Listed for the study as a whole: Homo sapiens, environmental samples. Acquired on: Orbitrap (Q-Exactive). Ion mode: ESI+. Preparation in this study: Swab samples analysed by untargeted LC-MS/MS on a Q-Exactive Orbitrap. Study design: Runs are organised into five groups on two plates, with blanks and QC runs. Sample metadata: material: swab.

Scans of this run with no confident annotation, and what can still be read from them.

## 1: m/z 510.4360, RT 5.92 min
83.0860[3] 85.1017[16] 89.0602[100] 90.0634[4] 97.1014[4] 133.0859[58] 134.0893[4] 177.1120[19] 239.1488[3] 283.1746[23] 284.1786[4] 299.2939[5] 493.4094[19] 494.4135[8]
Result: Tentatively CCCCCCCCCCCCCCCOCCOCCOCCOCCOCCOCCO or a related isomer (C27H56O7, [M+NH4]+). Class: Organooxygen compounds.
Annotated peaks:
  85.1017 C6H13+
  283.1746 C12H27O7+
  493.4094 C27H57O7+ (loss of NH3)
Ranked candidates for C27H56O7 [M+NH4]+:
  CCCCCCCCCCCCCCCOCCOCCOCCOCCOCCOCCO (51%)
  something else (49%)

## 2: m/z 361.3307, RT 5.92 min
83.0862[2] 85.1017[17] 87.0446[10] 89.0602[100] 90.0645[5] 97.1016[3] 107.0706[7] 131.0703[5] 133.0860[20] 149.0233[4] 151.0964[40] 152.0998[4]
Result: [M+H]+ of C21H44O4; probably 2-[2-(2-pentadecoxyethoxy)ethoxy]ethanol, CCCCCCCCCCCCCCCOCCOCCOCCO or a near isomer.
Annotated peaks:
  85.1017 C6H13+
  87.0446 C4H7O2+
  107.0706 C4H11O3+
  131.0703 C6H11O3+
  151.0964 C6H15O4+
Ranked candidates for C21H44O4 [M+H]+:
  2-[2-(2-pentadecoxyethoxy)ethoxy]ethanol, CCCCCCCCCCCCCCCOCCOCCOCCO (74%)
  something else (26%)

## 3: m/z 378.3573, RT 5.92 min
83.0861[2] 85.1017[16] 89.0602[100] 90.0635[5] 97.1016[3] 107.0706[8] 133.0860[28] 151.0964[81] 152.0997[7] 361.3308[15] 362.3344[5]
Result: Tentatively 2-[2-(2-pentadecoxyethoxy)ethoxy]ethanol, CCCCCCCCCCCCCCCOCCOCCOCCO or a related isomer (C21H44O4, [M+NH4]+). Class: Organooxygen compounds.
Annotated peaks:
  85.1017 C6H13+
  107.0706 C4H11O3+
  151.0964 C6H15O4+
  361.3308 C21H45O4+ (loss of NH3)
Ranked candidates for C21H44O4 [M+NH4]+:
  2-[2-(2-pentadecoxyethoxy)ethoxy]ethanol, CCCCCCCCCCCCCCCOCCOCCOCCO (66%)
  something else (34%)

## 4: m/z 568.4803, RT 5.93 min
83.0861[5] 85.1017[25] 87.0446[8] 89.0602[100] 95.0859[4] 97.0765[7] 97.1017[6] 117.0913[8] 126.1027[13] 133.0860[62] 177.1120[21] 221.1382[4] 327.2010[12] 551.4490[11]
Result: Tentatively CCCCCCCCCCCCCCCCOCCOCCOCCOCCOCCOCCOCCO or a related isomer (C30H62O8, [M+NH4]+). Class: Organooxygen compounds.
Annotated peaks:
  83.0861 C6H11+
  85.1017 C6H13+
  87.0446 C4H7O2+
  95.0859 C7H11+
  97.1017 C7H13+
  117.0913 C6H13O2+
  327.2010 C14H31O8+
Ranked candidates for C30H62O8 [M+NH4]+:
  CCCCCCCCCCCCCCCCOCCOCCOCCOCCOCCOCCOCCO (68%)
  something else (32%)

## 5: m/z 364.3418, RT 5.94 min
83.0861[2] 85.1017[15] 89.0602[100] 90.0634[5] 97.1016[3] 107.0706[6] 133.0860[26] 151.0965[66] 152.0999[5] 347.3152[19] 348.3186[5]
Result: Tentatively 2-[2-(2-tetradecoxyethoxy)ethoxy]ethanol, CCCCCCCCCCCCCCOCCOCCOCCO or a related isomer (C20H42O4, [M+NH4]+). Class: Organooxygen compounds.
Annotated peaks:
  85.1017 C6H13+
  107.0706 C4H11O3+
  151.0965 C6H15O4+
  347.3152 C20H43O4+ (loss of NH3)
Ranked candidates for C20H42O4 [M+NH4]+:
  2-[2-(2-tetradecoxyethoxy)ethoxy]ethanol, CCCCCCCCCCCCCCOCCOCCOCCO (61%)
  something else (39%)

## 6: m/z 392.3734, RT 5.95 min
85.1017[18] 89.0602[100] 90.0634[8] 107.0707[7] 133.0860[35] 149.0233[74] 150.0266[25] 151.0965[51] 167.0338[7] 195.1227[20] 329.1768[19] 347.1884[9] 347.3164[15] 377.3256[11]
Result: Likely formula C22H46O4 ([M+NH4]+, ion C22H50NO4+).
Annotated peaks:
  85.1017 C6H13+
  107.0707 C4H11O3+
  151.0965 C6H15O4+
  347.3164 C20H43O4+ (loss of C2H7N)
Ranked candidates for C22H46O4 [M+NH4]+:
  2-[2-(2-hexadecoxyethoxy)ethoxy]ethanol, CCCCCCCCCCCCCCCCOCCOCCOCCO (41%)
  something else (59%)

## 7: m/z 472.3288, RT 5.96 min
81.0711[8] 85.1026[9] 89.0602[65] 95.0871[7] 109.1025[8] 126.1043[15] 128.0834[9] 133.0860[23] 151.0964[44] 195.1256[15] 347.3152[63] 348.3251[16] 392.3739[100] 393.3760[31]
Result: Losses from the precursor: SO3 to 392.3739. Small ions: 133.0860 C6H13O3+, 89.0602 C4H9O2+. Possible markers: 133.0860 (polyethylene glycol unit), 89.0602 (polyethylene glycol unit).

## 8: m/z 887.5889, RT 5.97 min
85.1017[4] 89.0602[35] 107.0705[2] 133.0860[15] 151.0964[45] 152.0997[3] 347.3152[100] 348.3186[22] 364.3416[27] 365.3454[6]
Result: Small ions: 133.0860 C6H13O3+, 89.0602 C4H9O2+. Possible markers: 133.0860 (polyethylene glycol unit), 89.0602 (polyethylene glycol unit).

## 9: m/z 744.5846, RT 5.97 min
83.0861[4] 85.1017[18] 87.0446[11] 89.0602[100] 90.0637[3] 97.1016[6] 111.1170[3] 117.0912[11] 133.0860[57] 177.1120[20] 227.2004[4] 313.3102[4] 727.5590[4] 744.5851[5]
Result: Tentatively CCCCCCCCCCCCCCCCOCCOCCOCCOCCOCCOCCOCCOCCOCCOCCOCCO or a related isomer (C38H78O12, [M+NH4]+). Class: Organooxygen compounds.
Annotated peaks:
  83.0861 C6H11+
  85.1017 C6H13+
  87.0446 C4H7O2+
  89.0602 C4H9O2+
  97.1016 C7H13+
  117.0912 C6H13O2+
  133.0860 C6H13O3+
  177.1120 C8H17O4+
  227.2004 C14H27O2+
  744.5851 C38H82NO12+ (precursor)
Ranked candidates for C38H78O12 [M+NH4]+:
  CCCCCCCCCCCCCCCCOCCOCCOCCOCCOCCOCCOCCOCCOCCOCCOCCO (62%)
  something else (38%)

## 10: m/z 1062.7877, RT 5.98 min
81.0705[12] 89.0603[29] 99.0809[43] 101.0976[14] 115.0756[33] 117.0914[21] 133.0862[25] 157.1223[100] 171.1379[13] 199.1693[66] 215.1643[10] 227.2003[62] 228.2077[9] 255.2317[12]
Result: Tentative composition C54H112NO18+. This ion alone may not settle the call.
Annotated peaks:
  81.0705 C6H9+
  89.0603 C4H9O2+
  99.0809 C6H11O+
  115.0756 C6H11O2+
  117.0914 C6H13O2+
  133.0862 C6H13O3+
  157.1223 C9H17O2+
  171.1379 C10H19O2+
  199.1693 C12H23O2+
  215.1643 C12H23O3+
  227.2003 C14H27O2+
  255.2317 C16H31O2+

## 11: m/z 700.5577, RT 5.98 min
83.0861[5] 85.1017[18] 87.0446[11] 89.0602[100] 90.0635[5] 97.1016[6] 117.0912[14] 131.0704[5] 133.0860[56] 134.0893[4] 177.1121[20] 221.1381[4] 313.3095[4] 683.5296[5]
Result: Tentatively CCCCCCCCCCCCCCCCOCCOCCOCCOCCOCCOCCOCCOCCOCCOCCO or a related isomer (C36H74O11, [M+NH4]+). Class: Organooxygen compounds.
Annotated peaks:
  83.0861 C6H11+
  85.1017 C6H13+
  87.0446 C4H7O2+
  89.0602 C4H9O2+
  97.1016 C7H13+
  117.0912 C6H13O2+
  131.0704 C6H11O3+
  133.0860 C6H13O3+
  177.1121 C8H17O4+
  221.1381 C10H21O5+
  313.3095 C20H41O2+
  683.5296 C36H75O11+ (loss of NH3)
Ranked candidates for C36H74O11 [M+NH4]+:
  CCCCCCCCCCCCCCCCOCCOCCOCCOCCOCCOCCOCCOCCOCCOCCO (51%)
  something else (49%)

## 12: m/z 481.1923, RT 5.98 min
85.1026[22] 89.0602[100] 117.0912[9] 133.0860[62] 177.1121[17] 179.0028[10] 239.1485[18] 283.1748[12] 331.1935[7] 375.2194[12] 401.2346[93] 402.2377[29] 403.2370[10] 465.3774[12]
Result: Losses from the precursor: SO3 to 401.2346. Small ions: 133.0860 C6H13O3+, 117.0912 C6H13O2+, 89.0602 C4H9O2+. Possible markers: 133.0860 (polyethylene glycol unit), 89.0602 (polyethylene glycol unit).

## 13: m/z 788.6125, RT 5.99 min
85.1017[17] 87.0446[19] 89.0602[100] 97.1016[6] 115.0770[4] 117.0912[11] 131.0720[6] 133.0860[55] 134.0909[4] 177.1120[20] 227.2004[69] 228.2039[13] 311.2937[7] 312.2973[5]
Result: Tentatively CCCCCCCCCCCCCCCCOCCOCCOCCOCCOCCOCCOCCOCCOCCOCCOCCOCCO or a related isomer (C40H82O13, [M+NH4]+). Class: Organooxygen compounds.
Annotated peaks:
  85.1017 C6H13+
  87.0446 C4H7O2+
  89.0602 C4H9O2+
  97.1016 C7H13+
  117.0912 C6H13O2+
  133.0860 C6H13O3+
  177.1120 C8H17O4+
  227.2004 C14H27O2+
  311.2937 C20H39O2+
Ranked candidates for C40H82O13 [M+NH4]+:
  CCCCCCCCCCCCCCCCOCCOCCOCCOCCOCCOCCOCCOCCOCCOCCOCCOCCO (38%)
  CCCCCCCCC(CCCCCC)COCCOCCOCCOCCOCCOCCOCCOCCOCCOCCOCCOCCO (5%)
  CCCCCCCCCCCCC(CC)COCCOCCOCCOCCOCCOCCOCCOCCOCCOCCOCCOCCO (4%)
  something else (53%)

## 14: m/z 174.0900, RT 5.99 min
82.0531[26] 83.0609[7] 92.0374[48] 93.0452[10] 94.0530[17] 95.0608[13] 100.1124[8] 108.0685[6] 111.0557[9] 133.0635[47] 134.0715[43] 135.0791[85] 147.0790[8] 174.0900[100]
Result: Small ions: 95.0608 C5H7N2+.

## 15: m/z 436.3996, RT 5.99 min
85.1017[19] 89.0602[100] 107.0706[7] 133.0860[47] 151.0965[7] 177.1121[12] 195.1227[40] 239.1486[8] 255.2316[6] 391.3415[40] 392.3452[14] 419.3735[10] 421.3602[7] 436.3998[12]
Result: Tentatively 2-[2-[2-(2-hexadecoxyethoxy)ethoxy]ethoxy]ethanol, CCCCCCCCCCCCCCCCOCCOCCOCCOCCO or a related isomer (C24H50O5, [M+NH4]+).
Annotated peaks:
  85.1017 C6H13+
  107.0706 C4H11O3+
  151.0965 C6H15O4+
  195.1227 C8H19O5+
  391.3415 C22H47O5+ (loss of C2H7N)
  419.3735 C24H51O5+ (loss of NH3)
  436.3998 C24H54NO5+ (precursor)
Ranked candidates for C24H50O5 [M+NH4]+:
  2-[2-[2-(2-hexadecoxyethoxy)ethoxy]ethoxy]ethanol, CCCCCCCCCCCCCCCCOCCOCCOCCOCCO (50%)
  something else (50%)

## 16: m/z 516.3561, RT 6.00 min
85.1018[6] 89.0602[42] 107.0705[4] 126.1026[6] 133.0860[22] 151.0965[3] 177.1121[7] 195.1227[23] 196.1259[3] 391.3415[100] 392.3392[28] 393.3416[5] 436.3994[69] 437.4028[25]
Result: Tentative composition C24H54NO8S+. The call may need more than this one scan.
Annotated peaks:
  85.1018 C6H13+
  89.0602 C4H9O2+
  107.0705 C4H11O3+
  133.0860 C6H13O3+
  177.1121 C8H17O4+
  195.1227 C8H19O5+
  391.3415 C22H47O5+
  392.3392 C21H46NO5+

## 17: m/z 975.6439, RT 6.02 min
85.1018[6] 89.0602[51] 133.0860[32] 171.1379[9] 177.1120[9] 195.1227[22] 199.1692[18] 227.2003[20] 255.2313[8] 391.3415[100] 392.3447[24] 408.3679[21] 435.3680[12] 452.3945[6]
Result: Small ions: 133.0860 C6H13O3+, 89.0602 C4H9O2+, 85.1018 C6H13+. Possible markers: 133.0860 (polyethylene glycol unit), 89.0602 (polyethylene glycol unit).

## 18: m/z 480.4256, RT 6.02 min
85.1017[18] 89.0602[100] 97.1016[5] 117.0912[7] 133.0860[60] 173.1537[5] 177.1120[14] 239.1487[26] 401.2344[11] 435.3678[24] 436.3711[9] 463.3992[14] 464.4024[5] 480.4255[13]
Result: Tentatively 2-[2-[2-[2-(2-hexadecoxyethoxy)ethoxy]ethoxy]ethoxy]ethanol, CCCCCCCCCCCCCCCCOCCOCCOCCOCCOCCO or a related isomer (C26H54O6, [M+NH4]+).
Annotated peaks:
  85.1017 C6H13+
  97.1016 C7H13+
  117.0912 C6H13O2+
  173.1537 C10H21O2+
  239.1487 C10H23O6+
  435.3678 C24H51O6+ (loss of C2H7N)
  463.3992 C26H55O6+ (loss of NH3)
  480.4255 C26H58NO6+ (precursor)
Ranked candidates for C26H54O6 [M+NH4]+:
  2-[2-[2-[2-(2-hexadecoxyethoxy)ethoxy]ethoxy]ethoxy]ethanol, CCCCCCCCCCCCCCCCOCCOCCOCCOCCOCCO (58%)
  something else (42%)

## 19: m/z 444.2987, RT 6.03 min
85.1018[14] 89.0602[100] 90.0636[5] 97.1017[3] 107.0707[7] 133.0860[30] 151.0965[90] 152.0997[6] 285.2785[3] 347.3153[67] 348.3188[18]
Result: [M+NH4]+ of C20H42O7S; probably 2-[2-(2-tetradecoxyethoxy)ethoxy]ethyl hydrogen sulfate, CCCCCCCCCCCCCCOCCOCCOCCOS(=O)(=O)O or a near isomer. Class: Organic sulfuric acids and derivatives.
Annotated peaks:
  85.1018 C6H13+
  89.0602 C4H9O2+
  107.0707 C4H11O3+
  133.0860 C6H13O3+
  151.0965 C6H15O4+
  347.3153 C20H43O4+ (loss of H3NO3S)
Ranked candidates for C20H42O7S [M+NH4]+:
  2-[2-(2-tetradecoxyethoxy)ethoxy]ethyl hydrogen sulfate, CCCCCCCCCCCCCCOCCOCCOCCOS(=O)(=O)O (72%)
  something else (28%)

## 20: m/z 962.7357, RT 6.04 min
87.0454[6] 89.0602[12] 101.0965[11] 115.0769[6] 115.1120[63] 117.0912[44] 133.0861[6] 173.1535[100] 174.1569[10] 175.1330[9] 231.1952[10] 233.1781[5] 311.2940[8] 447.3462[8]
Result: Tentative composition C49H104NO16+.
Annotated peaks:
  89.0602 C4H9O2+
  101.0965 C6H13O+
  115.1120 C7H15O+
  117.0912 C6H13O2+
  133.0861 C6H13O3+
  173.1535 C10H21O2+
  175.1330 C9H19O3+
  231.1952 C13H27O3+
  311.2940 C20H39O2+
  447.3462 C28H47O4+
Ranked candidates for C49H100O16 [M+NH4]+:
  CCCCOCC(C)OCC(C)OCC(C)OCC(C)OCC(C)OCC(C)OCC(C)OCC(C)OCC(C)OCC(C)OCC(C)OCC(C)OCC(C)OCC(C)OCC(C)O (in silico) (13%)
  something else (87%)

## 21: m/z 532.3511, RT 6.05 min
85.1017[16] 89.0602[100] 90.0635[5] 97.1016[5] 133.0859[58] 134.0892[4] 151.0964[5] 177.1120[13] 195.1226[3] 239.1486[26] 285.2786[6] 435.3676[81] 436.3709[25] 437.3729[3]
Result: Tentatively CCCCCCCCCCCCCCOCCOCCOCCOCCOCCOS(=O)(=O)O or a related isomer (C24H50O9S, [M+NH4]+).
Annotated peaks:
  85.1017 C6H13+
  89.0602 C4H9O2+
  97.1016 C7H13+
  133.0859 C6H13O3+
  151.0964 C6H15O4+
  177.1120 C8H17O4+
  239.1486 C10H23O6+
  285.2786 C18H37O2+
  435.3676 C24H51O6+ (loss of H3NO3S)
Ranked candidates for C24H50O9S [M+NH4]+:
  CCCCCCCCCCCCCCOCCOCCOCCOCCOCCOS(=O)(=O)O (59%)
  something else (41%)

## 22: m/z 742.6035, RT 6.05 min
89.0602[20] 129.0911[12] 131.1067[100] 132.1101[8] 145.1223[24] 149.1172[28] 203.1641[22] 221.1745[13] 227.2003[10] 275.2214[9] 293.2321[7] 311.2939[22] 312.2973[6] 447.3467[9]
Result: Likely formula C39H80O11 ([M+NH4]+, ion C39H84NO11+). Class: Organooxygen compounds. A better scan would help confirm this.
Annotated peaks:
  129.0911 C7H13O2+
  131.1067 C7H15O2+
  145.1223 C8H17O2+
  149.1172 C7H17O3+
  203.1641 C11H23O3+
  221.1745 C11H25O4+
  227.2003 C14H27O2+
  275.2214 C15H31O4+
  293.2321 C15H33O5+
  311.2939 C20H39O2+

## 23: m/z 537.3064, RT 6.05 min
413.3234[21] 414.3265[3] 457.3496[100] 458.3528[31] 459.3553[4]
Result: [M+Na]+ of C24H50O9S; probably CCCCCCCCCCCCCCOCCOCCOCCOCCOCCOS(=O)(=O)O or a near isomer.
Annotated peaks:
  413.3234 C22H46NaO5+
  457.3496 C24H50NaO6+ (loss of SO3)
Ranked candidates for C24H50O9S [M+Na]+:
  CCCCCCCCCCCCCCOCCOCCOCCOCCOCCOS(=O)(=O)O (72%)
  something else (28%)

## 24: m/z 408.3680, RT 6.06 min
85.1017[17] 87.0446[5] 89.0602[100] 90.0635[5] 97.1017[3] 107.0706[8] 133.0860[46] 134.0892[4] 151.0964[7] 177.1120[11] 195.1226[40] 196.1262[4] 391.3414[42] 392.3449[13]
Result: Tentatively 2-[2-[2-(2-tetradecoxyethoxy)ethoxy]ethoxy]ethanol, CCCCCCCCCCCCCCOCCOCCOCCOCCO or a related isomer (C22H46O5, [M+NH4]+). Class: Organooxygen compounds.
Annotated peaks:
  85.1017 C6H13+
  87.0446 C4H7O2+
  107.0706 C4H11O3+
  151.0964 C6H15O4+
  195.1226 C8H19O5+
  391.3414 C22H47O5+ (loss of NH3)
Ranked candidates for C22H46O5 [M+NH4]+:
  2-[2-[2-(2-tetradecoxyethoxy)ethoxy]ethoxy]ethanol, CCCCCCCCCCCCCCOCCOCCOCCOCCO (69%)
  something else (31%)

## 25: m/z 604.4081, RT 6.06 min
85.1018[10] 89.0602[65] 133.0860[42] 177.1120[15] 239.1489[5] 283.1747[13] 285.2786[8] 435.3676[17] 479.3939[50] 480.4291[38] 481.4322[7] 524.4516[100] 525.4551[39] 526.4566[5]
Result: Tentative composition C28H62NO10S+. The call may need more than this one scan.
Annotated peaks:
  85.1018 C6H13+
  89.0602 C4H9O2+
  133.0860 C6H13O3+
  177.1120 C8H17O4+
  239.1489 C10H23O6+
  283.1747 C12H27O7+
  285.2786 C18H37O2+
  435.3676 C24H51O6+
  479.3939 C26H55O7+
Ranked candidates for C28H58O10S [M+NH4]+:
  CCCCCCCCCCCCCCCCOCCOCCOCCOCCOCCOCCOS(=O)(=O)O (36%)
  something else (64%)

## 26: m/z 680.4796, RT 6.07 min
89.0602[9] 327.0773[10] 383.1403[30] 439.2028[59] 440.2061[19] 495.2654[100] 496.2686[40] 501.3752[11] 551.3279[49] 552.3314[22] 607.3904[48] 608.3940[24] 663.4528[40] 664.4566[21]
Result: Likely Tris(2,4-di-tert-butylphenyl)phosphate, CC(C)(C)c1ccc(OP(=O)(Oc2ccc(C(C)(C)C)cc2C(C)(C)C)Oc2ccc(C(C)(C)C)cc2C(C)(C)C)c(C(C)(C)C)c1 (C42H63O4P, [M+NH4]+). Class: Organic phosphoric acids and derivatives.
Annotated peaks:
  327.0773 C18H16O4P+
  383.1403 C22H24O4P+
  439.2028 C26H32O4P+
  495.2654 C30H40O4P+
  551.3279 C34H48O4P+
  607.3904 C38H56O4P+ (loss of C4H11N)
  663.4528 C42H64O4P+ (loss of NH3)
Ranked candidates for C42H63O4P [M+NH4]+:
  Tris(2,4-di-tert-butylphenyl)phosphate, CC(C)(C)c1ccc(OP(=O)(Oc2ccc(C(C)(C)C)cc2C(C)(C)C)Oc2ccc(C(C)(C)C)cc2C(C)(C)C)c(C(C)(C)C)c1 (84%)
  something else (16%)

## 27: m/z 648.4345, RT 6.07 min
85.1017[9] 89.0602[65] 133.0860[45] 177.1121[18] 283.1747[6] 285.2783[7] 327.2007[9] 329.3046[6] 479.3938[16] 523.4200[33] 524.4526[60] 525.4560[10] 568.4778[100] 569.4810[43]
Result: Losses from the precursor: SO3 to 568.4778. Small ions: 133.0860 C6H13O3+, 89.0602 C4H9O2+, 85.1017 C6H13+. Possible markers: 133.0860 (polyethylene glycol unit), 89.0602 (polyethylene glycol unit).

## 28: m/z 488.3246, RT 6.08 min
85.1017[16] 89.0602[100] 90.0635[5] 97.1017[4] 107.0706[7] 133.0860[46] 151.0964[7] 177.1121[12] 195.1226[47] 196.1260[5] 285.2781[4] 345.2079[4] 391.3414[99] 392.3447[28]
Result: [M+NH4]+ of C22H46O8S; probably CCCCCCCCCCCCCCOCCOCCOCCOCCOS(=O)(=O)O or a near isomer. Class: Organic sulfuric acids and derivatives.
Annotated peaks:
  85.1017 C6H13+
  89.0602 C4H9O2+
  107.0706 C4H11O3+
  133.0860 C6H13O3+
  151.0964 C6H15O4+
  177.1121 C8H17O4+
  195.1226 C8H19O5+
  285.2781 C18H37O2+
  391.3414 C22H47O5+ (loss of H3NO3S)
Ranked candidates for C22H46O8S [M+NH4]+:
  CCCCCCCCCCCCCCOCCOCCOCCOCCOS(=O)(=O)O (74%)
  something else (26%)

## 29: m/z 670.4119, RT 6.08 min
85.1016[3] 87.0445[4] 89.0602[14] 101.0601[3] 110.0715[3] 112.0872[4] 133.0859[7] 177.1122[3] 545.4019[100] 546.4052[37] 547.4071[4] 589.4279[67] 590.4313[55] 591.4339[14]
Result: Small ions: 133.0859 C6H13O3+, 89.0602 C4H9O2+.
